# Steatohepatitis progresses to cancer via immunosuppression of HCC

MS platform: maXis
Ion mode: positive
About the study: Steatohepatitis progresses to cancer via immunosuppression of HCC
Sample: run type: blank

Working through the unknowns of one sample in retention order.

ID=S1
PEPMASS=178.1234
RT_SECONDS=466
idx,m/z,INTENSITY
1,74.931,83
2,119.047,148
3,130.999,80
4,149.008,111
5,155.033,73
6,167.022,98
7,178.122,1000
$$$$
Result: Best ion formula, uncertain: C11H16NO+. A better scan would help confirm this.

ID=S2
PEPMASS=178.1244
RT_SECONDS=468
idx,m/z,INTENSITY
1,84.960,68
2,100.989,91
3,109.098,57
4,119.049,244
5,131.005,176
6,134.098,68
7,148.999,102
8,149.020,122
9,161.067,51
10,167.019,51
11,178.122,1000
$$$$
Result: Best ion formula, uncertain: C11H16NO+. A better scan would help confirm this.

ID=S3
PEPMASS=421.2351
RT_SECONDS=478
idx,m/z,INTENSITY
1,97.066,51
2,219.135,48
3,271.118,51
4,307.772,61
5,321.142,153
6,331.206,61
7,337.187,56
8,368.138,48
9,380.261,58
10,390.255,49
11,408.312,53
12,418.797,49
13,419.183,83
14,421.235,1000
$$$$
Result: The ion is C18H39NaO7P+. A better scan would help confirm this.

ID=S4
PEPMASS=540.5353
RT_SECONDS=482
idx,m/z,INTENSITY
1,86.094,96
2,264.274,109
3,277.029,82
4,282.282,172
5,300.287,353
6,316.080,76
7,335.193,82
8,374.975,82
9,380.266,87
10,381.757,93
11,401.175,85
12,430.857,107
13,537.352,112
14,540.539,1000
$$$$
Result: Best ion formula, uncertain: C34H70NO3+.

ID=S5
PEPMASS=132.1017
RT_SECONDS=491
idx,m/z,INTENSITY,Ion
1,86.095,973,C5H12N+ (loss of CH2O2)
2,92.901,48,
3,100.005,38,
4,112.031,28,
5,113.960,30,
6,118.910,43,
7,121.037,63,
8,126.990,27,
9,132.102,1000,precursor
$$$$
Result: Ion C6H14NO2+, likely [M+H]+ of C6H13NO2; structure open. Likely class: Carboxylic acids and derivatives. A better scan would help confirm this.
Ranked candidates for C6H13NO2 [M+H]+: 0.25 Isoleucine, CCC(C)C(N)C(=O)O; 0.05 Leucine, CC(C)CC(N)C(=O)O; 0.70 something else

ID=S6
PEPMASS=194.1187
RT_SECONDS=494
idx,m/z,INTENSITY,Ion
1,126.030,39,
2,131.000,94,
3,134.960,46,
4,135.044,301,C8H7O2+ (loss of C3H9N)
5,166.013,78,
6,194.117,1000,precursor
$$$$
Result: Best ion formula, uncertain: C11H16NO2+.

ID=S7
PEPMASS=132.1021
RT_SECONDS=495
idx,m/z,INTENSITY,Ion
1,86.014,30,
2,86.095,916,C5H12N+ (loss of CH2O2)
3,112.024,39,
4,113.966,59,
5,114.048,35,
6,132.102,1000,precursor
$$$$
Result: Tentatively Leucine, CC(C)CC(N)C(=O)O or a related isomer (C6H13NO2, [M+H]+). Likely class: Carboxylic acids and derivatives.
Ranked candidates for C6H13NO2 [M+H]+: 0.64 Leucine, CC(C)CC(N)C(=O)O; 0.06 Isoleucine, CCC(C)C(N)C(=O)O; 0.30 something else

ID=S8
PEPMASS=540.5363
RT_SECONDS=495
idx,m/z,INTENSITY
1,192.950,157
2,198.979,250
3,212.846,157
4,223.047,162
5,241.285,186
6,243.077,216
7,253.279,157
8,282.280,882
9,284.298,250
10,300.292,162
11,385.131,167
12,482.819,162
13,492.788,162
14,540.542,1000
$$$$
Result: Candidate ion formulas, none certain: C34H70NO3+ 0.24.

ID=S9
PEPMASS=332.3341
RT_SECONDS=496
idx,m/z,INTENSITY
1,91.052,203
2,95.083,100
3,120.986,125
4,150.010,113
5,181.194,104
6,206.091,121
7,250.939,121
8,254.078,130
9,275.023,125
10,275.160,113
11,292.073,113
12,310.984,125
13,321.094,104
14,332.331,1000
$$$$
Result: Best ion formula, uncertain: C23H42N+. A better scan would help confirm this. Much of the strong signal is not assigned to this ion.

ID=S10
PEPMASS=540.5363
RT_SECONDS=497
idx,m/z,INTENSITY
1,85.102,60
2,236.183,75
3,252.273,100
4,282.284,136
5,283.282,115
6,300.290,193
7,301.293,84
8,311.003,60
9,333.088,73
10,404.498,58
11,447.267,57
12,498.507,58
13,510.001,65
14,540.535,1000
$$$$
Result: Best ion formula, uncertain: C34H70NO3+.

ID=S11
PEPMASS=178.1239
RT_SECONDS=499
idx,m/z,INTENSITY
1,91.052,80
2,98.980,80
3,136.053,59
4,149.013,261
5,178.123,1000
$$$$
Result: The ion is C11H16NO+. A better scan would help confirm this.

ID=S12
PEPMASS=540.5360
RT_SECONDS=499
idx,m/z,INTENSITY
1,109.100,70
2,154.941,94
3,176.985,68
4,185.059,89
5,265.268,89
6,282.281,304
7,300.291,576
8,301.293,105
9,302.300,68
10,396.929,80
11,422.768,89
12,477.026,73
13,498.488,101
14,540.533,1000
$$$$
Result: Mass differences fit C3H6 to 498.488. Candidate ion formulas, none certain: C34H70NO3+ 0.34.

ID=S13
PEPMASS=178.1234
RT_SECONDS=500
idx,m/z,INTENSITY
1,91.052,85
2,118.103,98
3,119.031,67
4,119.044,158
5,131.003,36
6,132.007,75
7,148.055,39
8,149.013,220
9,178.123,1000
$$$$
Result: The ion is C11H16NO+. A better scan would help confirm this.

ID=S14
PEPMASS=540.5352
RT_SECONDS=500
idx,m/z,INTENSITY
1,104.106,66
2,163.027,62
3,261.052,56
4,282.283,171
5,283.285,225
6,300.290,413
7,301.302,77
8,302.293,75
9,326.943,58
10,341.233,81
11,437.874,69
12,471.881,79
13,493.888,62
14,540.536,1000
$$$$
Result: Best ion formula, uncertain: C34H70NO3+.

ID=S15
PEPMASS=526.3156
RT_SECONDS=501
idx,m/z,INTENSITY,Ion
1,83.085,73,C6H11+
2,88.038,185,C3H6NO2+
3,106.049,134,C3H8NO3+
4,184.075,98,C12H10NO+
5,260.058,78,
6,308.297,75,C20H38NO+
7,341.306,1000,C21H41O3+
8,342.312,336,
9,382.752,63,
10,421.284,342,
11,435.032,88,
12,508.306,212,C24H47NO8P+ (loss of H2O)
13,524.373,214,
14,526.318,367,precursor
$$$$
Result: Likely the lipid LPS 18:0 (C24H48NO9P, [M+H]+).

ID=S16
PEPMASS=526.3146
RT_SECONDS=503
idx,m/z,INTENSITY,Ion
1,88.039,299,C3H6NO2+
2,106.049,341,C3H8NO3+
3,184.073,81,C5H15NO4P+
4,242.040,72,C6H13NO7P+
5,341.307,1000,C21H41O3+
6,342.310,126,
7,354.300,129,C21H40NO3+
8,421.276,259,
9,421.317,72,
10,422.277,92,
11,508.308,276,
12,509.298,84,
13,524.385,157,
14,526.314,486,precursor
$$$$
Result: Likely the lipid LPS 18:0 (C24H48NO9P, [M+H]+).

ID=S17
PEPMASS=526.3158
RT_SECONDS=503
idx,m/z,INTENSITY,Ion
1,88.038,115,C3H6NO2+
2,106.048,276,C3H8NO3+
3,155.009,58,C3H8O5P+
4,173.022,120,
5,184.077,62,C12H10NO+
6,339.294,52,
7,341.305,1000,C21H41O3+
8,342.309,164,
9,421.273,221,C21H42O6P+
10,422.297,123,
11,490.799,52,
12,508.303,198,C24H47NO8P+ (loss of H2O)
13,524.363,116,
14,526.317,439,precursor
$$$$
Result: Likely the lipid LPS 18:0 (C24H48NO9P, [M+H]+).

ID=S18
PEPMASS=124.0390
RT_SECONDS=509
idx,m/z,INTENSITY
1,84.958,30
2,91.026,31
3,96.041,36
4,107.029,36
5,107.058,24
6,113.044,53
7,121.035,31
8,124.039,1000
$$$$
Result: Best ion formula, uncertain: C6H6NO2+.

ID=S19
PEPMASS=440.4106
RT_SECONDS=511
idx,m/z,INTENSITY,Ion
1,94.890,37,
2,123.117,49,C9H15+
3,212.997,47,
4,283.262,134,C18H35O2+
5,300.292,140,C18H38NO2+
6,301.966,39,
7,328.093,38,
8,337.199,45,
9,340.324,296,C21H42NO2+
10,341.317,46,C25H41+ (loss of C2H13NO3)
11,355.159,37,
12,393.783,60,
13,438.298,49,
14,440.410,1000,precursor
$$$$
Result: Best ion formula, uncertain: C27H54NO3+.

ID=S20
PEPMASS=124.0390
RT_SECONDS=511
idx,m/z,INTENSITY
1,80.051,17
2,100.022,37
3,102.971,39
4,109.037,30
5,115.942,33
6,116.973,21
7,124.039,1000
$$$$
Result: Best ion formula, uncertain: C6H6NO2+.

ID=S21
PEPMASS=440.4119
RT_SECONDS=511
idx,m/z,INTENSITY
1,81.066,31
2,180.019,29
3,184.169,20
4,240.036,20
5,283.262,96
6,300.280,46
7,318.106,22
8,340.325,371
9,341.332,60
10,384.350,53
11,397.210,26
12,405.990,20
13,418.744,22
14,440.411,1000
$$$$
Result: Best ion formula, uncertain: C27H54NO3+. A better scan would help confirm this.

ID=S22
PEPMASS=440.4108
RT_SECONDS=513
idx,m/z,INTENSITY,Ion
1,89.060,38,
2,128.104,35,
3,131.002,45,
4,207.002,38,
5,283.263,156,C18H35O2+
6,300.288,92,C18H38NO2+
7,339.235,72,
8,340.233,38,
9,340.322,335,C21H42NO2+
10,341.327,110,
11,357.223,35,
12,397.244,51,
13,398.982,46,
14,440.412,1000,precursor
$$$$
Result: Best ion formula, uncertain: C27H54NO3+. A better scan would help confirm this.

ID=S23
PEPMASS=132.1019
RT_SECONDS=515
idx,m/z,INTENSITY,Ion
1,86.095,1000,C5H12N+ (loss of CH2O2)
2,87.099,71,
3,107.013,38,
4,112.030,91,
5,115.959,21,
6,121.033,59,
7,132.102,919,precursor
$$$$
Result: Tentatively Leucine, CC(C)CC(N)C(=O)O or a related isomer (C6H13NO2, [M+H]+). Likely class: Carboxylic acids and derivatives.
Ranked candidates for C6H13NO2 [M+H]+: 0.60 Leucine, CC(C)CC(N)C(=O)O; 0.07 Isoleucine, CCC(C)C(N)C(=O)O; 0.33 something else

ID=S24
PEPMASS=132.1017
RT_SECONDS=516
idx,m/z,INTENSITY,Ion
1,86.095,1000,C5H12N+ (loss of CH2O2)
2,87.099,134,
3,93.021,32,
4,109.019,23,
5,111.020,33,
6,112.026,70,
7,113.964,15,
8,132.101,922,precursor
$$$$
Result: Tentatively Leucine, CC(C)CC(N)C(=O)O or a related isomer (C6H13NO2, [M+H]+). Likely class: Carboxylic acids and derivatives. A better scan would help confirm this.
Ranked candidates for C6H13NO2 [M+H]+: 0.57 Leucine, CC(C)CC(N)C(=O)O; 0.06 Isoleucine, CCC(C)C(N)C(=O)O; 0.37 something else

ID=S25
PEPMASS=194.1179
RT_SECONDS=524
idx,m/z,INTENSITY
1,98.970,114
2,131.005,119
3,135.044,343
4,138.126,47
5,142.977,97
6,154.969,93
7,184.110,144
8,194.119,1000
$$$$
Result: Ion C11H16NO2+, likely [M+H]+ of C11H15NO2; structure open.

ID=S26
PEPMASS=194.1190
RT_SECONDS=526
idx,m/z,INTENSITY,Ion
1,86.058,54,
2,101.952,88,
3,130.999,126,
4,135.044,647,C8H7O2+ (loss of C3H9N)
5,148.901,123,
6,164.984,88,
7,188.957,61,
8,194.118,1000,precursor
$$$$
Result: Best ion formula, uncertain: C11H16NO2+. A better scan would help confirm this.

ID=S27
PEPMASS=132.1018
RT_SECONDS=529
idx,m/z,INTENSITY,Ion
1,86.095,944,C5H12N+ (loss of CH2O2)
2,87.098,73,
3,89.001,33,
4,98.018,26,
5,112.027,113,
6,116.982,35,
7,120.026,28,
8,132.102,1000,precursor
$$$$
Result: Tentatively Leucine, CC(C)CC(N)C(=O)O or a related isomer (C6H13NO2, [M+H]+). Likely class: Carboxylic acids and derivatives.
Ranked candidates for C6H13NO2 [M+H]+: 0.60 Leucine, CC(C)CC(N)C(=O)O; 0.07 Isoleucine, CCC(C)C(N)C(=O)O; 0.33 something else

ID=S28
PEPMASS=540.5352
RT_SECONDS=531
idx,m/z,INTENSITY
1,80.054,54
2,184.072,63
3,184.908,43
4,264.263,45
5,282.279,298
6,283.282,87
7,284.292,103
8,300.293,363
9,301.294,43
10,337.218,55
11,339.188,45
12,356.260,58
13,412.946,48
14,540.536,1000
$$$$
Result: Best ion formula, uncertain: C34H70NO3+. A better scan would help confirm this.

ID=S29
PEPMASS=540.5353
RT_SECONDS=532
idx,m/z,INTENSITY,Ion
1,184.072,57,
2,264.267,55,C18H34N+
3,270.276,45,C17H36NO+
4,271.286,50,
5,282.285,246,
6,284.297,69,C18H38NO+
7,285.301,52,
8,300.259,49,
9,300.292,379,C18H38NO2+
10,301.293,96,
11,419.076,53,
12,523.522,42,
13,534.125,42,
14,540.533,1000,precursor
$$$$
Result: Best ion formula, uncertain: C34H70NO3+.
